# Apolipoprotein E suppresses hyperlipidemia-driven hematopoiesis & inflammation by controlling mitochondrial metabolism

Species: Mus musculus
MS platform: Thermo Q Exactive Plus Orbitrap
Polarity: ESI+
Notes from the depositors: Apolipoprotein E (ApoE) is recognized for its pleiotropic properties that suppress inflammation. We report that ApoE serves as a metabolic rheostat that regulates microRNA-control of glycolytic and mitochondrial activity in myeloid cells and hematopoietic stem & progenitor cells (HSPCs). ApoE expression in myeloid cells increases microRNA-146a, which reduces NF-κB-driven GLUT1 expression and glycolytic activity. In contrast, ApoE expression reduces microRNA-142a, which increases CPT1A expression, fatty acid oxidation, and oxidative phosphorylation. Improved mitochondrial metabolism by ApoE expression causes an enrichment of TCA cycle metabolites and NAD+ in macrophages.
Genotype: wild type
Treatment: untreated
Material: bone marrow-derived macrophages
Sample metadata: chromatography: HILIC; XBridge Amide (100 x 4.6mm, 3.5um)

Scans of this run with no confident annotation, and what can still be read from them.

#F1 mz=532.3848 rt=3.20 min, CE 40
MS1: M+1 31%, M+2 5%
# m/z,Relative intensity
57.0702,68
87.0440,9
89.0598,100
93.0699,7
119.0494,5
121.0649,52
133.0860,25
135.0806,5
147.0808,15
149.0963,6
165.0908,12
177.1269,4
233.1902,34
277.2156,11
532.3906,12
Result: Likely CC(C)(C)CC(C)(C)c1ccc(OCCOCCOCCOCCOCCOCCOCCO)cc1 (C28H50O8, [M+NH4]+). Class: Benzene and substituted derivatives.
Peaks:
  57.0702 C4H9+ from *C(C)(C)C
  87.0440 C4H7O2+
  93.0699 C7H9+
  119.0494 C8H7O+
  121.0649 C8H9O+
  135.0806 C9H11O+
  147.0808 C10H11O+
  149.0963 C10H13O+
  165.0908 C10H13O2+
  177.1269 C12H17O+
  233.1902 C16H25O+ from *CCOc1ccc(C(C)(C)CC(C)(C)C)cc1
  277.2156 C18H29O2+ from *CCOCCOc1ccc(C(C)(C)CC(C)(C)C)cc1
  532.3906 precursor
Candidates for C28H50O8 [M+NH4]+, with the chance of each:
  CC(C)(C)CC(C)(C)c1ccc(OCCOCCOCCOCCOCCOCCOCCO)cc1: 77%
  not listed: 23%

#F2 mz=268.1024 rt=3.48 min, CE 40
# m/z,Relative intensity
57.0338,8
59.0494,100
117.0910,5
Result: [M+H]+ of C10H13N5O4; a weak lead is Adenosine, Nc1ncnc2c1ncn2C1OC(CO)C(O)C1O or something close to it. The spectrum may be mixed.
Peaks:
  57.0338 C3H5O+
  59.0494 C3H7O+
Candidates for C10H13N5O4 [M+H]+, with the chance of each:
  Adenosine, Nc1ncnc2c1ncn2C1OC(CO)C(O)C1O: 28%
  not listed: 72%

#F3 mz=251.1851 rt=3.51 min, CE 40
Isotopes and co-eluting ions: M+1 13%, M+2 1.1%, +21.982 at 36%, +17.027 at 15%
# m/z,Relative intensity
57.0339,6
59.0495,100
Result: [M+H]+ of C12H26O5; best candidate, uncertain: Tetrapropylene glycol, CC(O)COC(C)COC(C)COC(C)CO.
Peaks:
  57.0339 C3H5O+
  59.0495 C3H7O+
Candidates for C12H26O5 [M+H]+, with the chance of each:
  Tetrapropylene glycol, CC(O)COC(C)COC(C)COC(C)CO: 52%
  CC(O)COCC(C)OC(C)COCC(C)O: 7%
  1-[2-[2-(2-hydroxypropoxy)propoxy]propoxy]propan-2-ol, CC(O)COCC(C)OCC(C)OCC(C)O: 6%
  3-[3-[3-(3-hydroxypropoxy)propoxy]propoxy]propan-1-ol, OCCCOCCCOCCCOCCCO: 4%
  not listed: 31%

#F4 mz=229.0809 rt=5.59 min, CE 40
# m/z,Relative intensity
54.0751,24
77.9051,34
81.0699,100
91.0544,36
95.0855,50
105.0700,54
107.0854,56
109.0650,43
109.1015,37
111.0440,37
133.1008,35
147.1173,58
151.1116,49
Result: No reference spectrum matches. Formula: undetermined. Fragments with one fitting formula: 91.0544 C7H7+. The spectrum may be mixed.

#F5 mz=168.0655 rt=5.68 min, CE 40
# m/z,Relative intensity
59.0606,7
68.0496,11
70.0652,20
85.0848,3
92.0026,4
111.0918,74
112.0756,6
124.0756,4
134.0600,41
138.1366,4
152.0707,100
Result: Tentative composition C8H10NO3+. The spectrum may be mixed.

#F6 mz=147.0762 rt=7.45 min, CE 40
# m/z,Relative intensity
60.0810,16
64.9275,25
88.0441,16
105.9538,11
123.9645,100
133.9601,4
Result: Composition C5H11N2O3+; not identified further. The spectrum may be mixed.

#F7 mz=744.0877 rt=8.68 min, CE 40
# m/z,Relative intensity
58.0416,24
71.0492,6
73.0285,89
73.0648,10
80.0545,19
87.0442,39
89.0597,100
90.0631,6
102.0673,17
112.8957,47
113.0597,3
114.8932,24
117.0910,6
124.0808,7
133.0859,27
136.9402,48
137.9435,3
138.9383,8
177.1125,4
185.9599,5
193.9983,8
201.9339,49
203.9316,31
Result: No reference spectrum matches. Formula: undetermined. Fragments with one fitting formula: 89.0597 C4H9O2+, 87.0442 C4H7O2+, 73.0285 C3H5O2+, 71.0492 C4H7O+.

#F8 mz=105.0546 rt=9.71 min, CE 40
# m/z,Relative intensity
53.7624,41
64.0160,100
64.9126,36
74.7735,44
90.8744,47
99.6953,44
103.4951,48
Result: Likely formula C4H8O3 ([M+H]+, ion C4H9O3+). Much of the strong signal is not assigned to this ion.

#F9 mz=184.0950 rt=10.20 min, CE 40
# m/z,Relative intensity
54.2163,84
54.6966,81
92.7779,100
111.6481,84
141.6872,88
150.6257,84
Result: Tentative composition C7H15NNaO3+. This ion alone may not settle the call. Much of the strong signal is not assigned to this ion.

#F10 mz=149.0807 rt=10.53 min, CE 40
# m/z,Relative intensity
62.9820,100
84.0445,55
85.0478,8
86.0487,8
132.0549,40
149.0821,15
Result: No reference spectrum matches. Formula: undetermined. Precursor loses NH3 to 132.0549. Fragments with one fitting formula: 84.0445 C4H6NO+.

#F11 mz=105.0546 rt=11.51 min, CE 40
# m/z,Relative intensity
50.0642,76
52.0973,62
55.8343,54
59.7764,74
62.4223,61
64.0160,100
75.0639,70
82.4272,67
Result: Composition C4H9O3+; not identified further. Much of the strong signal is not assigned to this ion. The spectrum may be mixed.
